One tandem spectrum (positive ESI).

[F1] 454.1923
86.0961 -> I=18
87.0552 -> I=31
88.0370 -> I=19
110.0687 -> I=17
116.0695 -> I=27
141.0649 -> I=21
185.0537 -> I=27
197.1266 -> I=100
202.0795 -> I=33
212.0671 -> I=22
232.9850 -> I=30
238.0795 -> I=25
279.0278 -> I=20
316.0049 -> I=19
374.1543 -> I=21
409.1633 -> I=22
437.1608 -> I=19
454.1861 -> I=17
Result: By mass alone: 116.0695 C5H10NO2+, 87.0552 C3H7N2O+, 86.0961 C5H12N+. Often a marker: 86.0961 (leucine or isoleucine immonium); isomers are possible.

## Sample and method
Source: Homo sapiens
Acquired on: 6545 Q-TOF LC/MS
Dataset: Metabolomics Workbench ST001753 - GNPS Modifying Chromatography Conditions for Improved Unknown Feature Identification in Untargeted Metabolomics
